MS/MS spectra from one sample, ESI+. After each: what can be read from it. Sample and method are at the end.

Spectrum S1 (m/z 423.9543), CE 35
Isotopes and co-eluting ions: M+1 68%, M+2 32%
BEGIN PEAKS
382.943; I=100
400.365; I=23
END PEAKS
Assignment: Likely inorganic or metal-containing ion. This scan alone may not settle the call. (p = 0.78). Retention time: 9.4 min.

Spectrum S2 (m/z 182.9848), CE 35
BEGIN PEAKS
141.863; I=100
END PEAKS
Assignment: Likely inorganic or metal-containing ion. (p = 0.65) The spectrum may be mixed. Retention time: 9.0 min.

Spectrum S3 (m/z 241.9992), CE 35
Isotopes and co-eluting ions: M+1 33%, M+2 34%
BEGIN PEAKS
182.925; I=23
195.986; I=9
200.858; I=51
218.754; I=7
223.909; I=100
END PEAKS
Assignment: Likely inorganic or metal-containing ion. (p = 0.65). Retention time: 9.4 min.

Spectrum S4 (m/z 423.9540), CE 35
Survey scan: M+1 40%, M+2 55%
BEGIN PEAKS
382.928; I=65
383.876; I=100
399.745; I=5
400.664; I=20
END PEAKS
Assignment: Likely inorganic or metal-containing ion. (p = 0.65). Retention time: 9.5 min.

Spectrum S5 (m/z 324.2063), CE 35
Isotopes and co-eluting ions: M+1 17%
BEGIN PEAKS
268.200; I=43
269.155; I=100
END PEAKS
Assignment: Ion formula probably C20H26N3O+. This scan alone may not settle the call. Retention time: 9.0 min.

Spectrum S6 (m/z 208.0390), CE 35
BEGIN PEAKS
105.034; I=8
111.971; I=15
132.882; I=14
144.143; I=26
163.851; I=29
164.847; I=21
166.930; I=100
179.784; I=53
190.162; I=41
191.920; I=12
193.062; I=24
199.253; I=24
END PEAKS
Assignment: Likely inorganic or metal-containing ion. (p = 0.65). Retention time: 9.5 min.

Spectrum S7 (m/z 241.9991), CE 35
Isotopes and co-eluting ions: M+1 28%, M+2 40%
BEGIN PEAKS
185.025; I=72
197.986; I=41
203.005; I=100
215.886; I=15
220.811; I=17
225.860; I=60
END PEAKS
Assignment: Likely inorganic or metal-containing ion. (p = 0.65). Retention time: 9.5 min.

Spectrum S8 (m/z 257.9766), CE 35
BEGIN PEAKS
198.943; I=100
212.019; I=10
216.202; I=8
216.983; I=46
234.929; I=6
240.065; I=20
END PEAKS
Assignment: Likely inorganic or metal-containing ion. This scan alone may not settle the call. (p = 0.78). Retention time: 9.4 min.

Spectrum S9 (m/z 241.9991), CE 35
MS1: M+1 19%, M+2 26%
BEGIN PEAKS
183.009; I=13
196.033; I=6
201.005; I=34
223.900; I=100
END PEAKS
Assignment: Likely inorganic or metal-containing ion. This scan alone may not settle the call. (p = 0.78). Retention time: 9.3 min.

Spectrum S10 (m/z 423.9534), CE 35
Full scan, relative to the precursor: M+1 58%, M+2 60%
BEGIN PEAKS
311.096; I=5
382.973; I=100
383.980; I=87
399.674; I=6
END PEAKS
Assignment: Likely inorganic or metal-containing ion. (p = 0.65). Retention time: 9.5 min.

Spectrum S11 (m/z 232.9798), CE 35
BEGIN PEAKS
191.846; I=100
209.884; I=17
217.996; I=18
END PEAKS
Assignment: Likely inorganic or metal-containing ion. This scan alone may not settle the call. (p = 0.78). Retention time: 9.0 min.

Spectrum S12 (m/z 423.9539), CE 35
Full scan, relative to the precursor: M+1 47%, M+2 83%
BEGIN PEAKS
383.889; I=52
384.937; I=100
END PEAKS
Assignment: Likely inorganic or metal-containing ion. (p = 0.65). Retention time: 9.4 min.

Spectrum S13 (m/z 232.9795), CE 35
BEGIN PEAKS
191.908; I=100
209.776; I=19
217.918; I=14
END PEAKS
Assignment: Likely inorganic or metal-containing ion. This scan alone may not settle the call. (p = 0.78). Retention time: 9.0 min.

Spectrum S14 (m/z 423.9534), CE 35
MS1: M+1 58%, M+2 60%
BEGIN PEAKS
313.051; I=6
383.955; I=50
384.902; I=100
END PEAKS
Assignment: Likely inorganic or metal-containing ion. (p = 0.65). Retention time: 9.5 min.

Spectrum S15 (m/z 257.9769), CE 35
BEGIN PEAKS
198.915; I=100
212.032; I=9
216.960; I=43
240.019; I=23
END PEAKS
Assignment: Likely inorganic or metal-containing ion. (p = 0.65) The spectrum may be mixed. Retention time: 9.4 min.

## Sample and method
Listed for the study as a whole: Petroselinum crispum, blank sample
MS platform: LTQ-FT (Thermo Fisher Scientific)
Sample metadata: cultivar: Paramount; treatment: cultivation shelf grown; organism: Petroselinum crispum; tissue: shoot
Data set: LC-MS analysis of parsley
